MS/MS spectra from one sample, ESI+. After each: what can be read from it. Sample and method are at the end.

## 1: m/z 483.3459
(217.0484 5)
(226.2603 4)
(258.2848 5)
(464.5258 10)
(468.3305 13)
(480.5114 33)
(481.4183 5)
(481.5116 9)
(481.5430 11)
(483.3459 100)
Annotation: Ion formula probably C31H47O4+. This scan alone may not settle the call. It comes off at 12.1 min.

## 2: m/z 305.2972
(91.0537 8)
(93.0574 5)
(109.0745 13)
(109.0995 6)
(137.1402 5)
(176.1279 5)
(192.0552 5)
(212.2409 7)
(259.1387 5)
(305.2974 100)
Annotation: Ion formula probably C20H37N2+. This scan alone may not settle the call. It comes off at 12.1 min.

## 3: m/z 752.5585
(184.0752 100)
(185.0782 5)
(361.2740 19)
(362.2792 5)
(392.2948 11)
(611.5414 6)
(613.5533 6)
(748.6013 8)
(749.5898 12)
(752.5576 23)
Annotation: Ion formula probably C43H79NO7P+. This scan alone may not settle the call. Confidence 0.63. It comes off at 12.1 min.
Annotated peaks: m/z 361.2740 C23H37O3+; m/z 611.5414 C41H71O3+; m/z 752.5576 C43H79NO7P+ (precursor)

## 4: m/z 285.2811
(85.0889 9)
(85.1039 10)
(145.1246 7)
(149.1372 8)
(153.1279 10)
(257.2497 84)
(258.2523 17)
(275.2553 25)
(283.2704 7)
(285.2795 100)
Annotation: Tentatively ethyl hexadecanoate, CCCCCCCCCCCCCCCC(=O)OCC or a related isomer (C18H36O2, [M+H]+). Class: Fatty Acyls. Confidence 0.58. It comes off at 12.2 min.
Annotated peaks: m/z 145.1246 C8H17O2+; m/z 153.1279 C10H17O+; m/z 257.2497 C16H33O2+ loss of C2H4; m/z 285.2795 C18H37O2+ (precursor)
Ranked candidates for C18H36O2 [M+H]+: ethyl hexadecanoate, CCCCCCCCCCCCCCCC(=O)OCC (0.58); none of these (0.42)

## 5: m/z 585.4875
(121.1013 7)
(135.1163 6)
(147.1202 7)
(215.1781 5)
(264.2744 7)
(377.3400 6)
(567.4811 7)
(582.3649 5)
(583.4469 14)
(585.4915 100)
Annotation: Ion formula probably C38H65O4+. This scan alone may not settle the call. Confidence 0.77. It comes off at 12.2 min.
Annotated peaks: m/z 121.1013 C9H13+; m/z 135.1163 C10H15+; m/z 215.1781 C16H23+; m/z 377.3400 C25H45O2+; m/z 567.4811 C38H63O3+ loss of H2O; m/z 585.4915 C38H65O4+ (precursor)

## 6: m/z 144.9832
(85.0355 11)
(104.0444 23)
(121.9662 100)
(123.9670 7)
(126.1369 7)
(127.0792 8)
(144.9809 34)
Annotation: Reads as inorganic or metal-containing ion. Confidence 0.80. It comes off at 12.2 min.

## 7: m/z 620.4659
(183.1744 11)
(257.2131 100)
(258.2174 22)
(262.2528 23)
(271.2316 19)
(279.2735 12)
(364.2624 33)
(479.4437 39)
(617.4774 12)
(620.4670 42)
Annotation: Tentatively the lipid PE O-28:1 (C33H66NO7P, [M+H]+). Confidence 0.53. It comes off at 12.2 min.
Annotated peaks: m/z 183.1744 C12H23O+; m/z 257.2131 C15H29O3+; m/z 262.2528 C18H32N+; m/z 364.2624 C18H39NO4P+; m/z 620.4670 C33H67NO7P+ (precursor)

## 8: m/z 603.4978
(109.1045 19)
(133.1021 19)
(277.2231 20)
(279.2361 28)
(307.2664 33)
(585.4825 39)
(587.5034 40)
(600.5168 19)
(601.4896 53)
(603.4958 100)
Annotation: Ion formula probably C38H67O5+. This scan alone may not settle the call. It comes off at 12.4 min.

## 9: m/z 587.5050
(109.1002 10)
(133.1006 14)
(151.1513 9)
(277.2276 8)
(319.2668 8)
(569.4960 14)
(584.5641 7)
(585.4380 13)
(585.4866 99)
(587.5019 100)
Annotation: Ion formula probably C38H67O4+. This scan alone may not settle the call. It comes off at 12.4 min.

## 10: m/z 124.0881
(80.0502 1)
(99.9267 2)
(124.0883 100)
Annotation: Composition C6H10N3+; not identified further. This scan alone may not settle the call. It comes off at 12.6 min.

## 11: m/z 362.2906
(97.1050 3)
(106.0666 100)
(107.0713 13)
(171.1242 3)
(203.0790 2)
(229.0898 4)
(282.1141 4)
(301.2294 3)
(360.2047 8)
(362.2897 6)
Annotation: Candidate ion formulas, none certain: C19H40NO5+, score 0.36. It comes off at 12.7 min.

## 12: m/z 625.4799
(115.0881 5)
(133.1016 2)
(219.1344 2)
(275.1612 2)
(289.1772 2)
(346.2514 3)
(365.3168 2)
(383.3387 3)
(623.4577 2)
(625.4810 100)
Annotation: Ion formula probably C38H66NaO5+. Another ion of the same compound would help confirm this. It comes off at 12.7 min.

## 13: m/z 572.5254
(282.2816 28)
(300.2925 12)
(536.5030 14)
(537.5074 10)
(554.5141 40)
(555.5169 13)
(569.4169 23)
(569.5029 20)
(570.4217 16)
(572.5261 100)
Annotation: Likely the lipid Cer 34:0;O4 (C34H69NO5, [M+H]+). It comes off at 12.8 min.

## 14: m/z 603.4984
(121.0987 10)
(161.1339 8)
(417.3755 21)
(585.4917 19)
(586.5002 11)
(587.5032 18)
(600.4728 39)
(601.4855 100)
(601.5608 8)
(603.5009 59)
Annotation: Ion formula probably C38H67O5+. It comes off at 12.9 min.

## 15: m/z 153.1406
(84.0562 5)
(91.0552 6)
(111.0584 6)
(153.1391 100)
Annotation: Ion formula probably C9H17N2+. This scan alone may not settle the call. It comes off at 12.9 min.

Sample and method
Species: Mus musculus
Instrument: maXis
Study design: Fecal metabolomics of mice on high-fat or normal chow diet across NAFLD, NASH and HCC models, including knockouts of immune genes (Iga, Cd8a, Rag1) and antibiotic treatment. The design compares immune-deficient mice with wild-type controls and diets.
Run details: health: NASH, HCC, CD8KO; genotype: Cd8a knockout; time: 11 months; material: feces; strain: C57Bl/6; antibiotics: none; treatment: high-fat diet; method: reverse phase C18, ESI positive, maXis Impact HD; extract: ethanol-water (9:1)
Title: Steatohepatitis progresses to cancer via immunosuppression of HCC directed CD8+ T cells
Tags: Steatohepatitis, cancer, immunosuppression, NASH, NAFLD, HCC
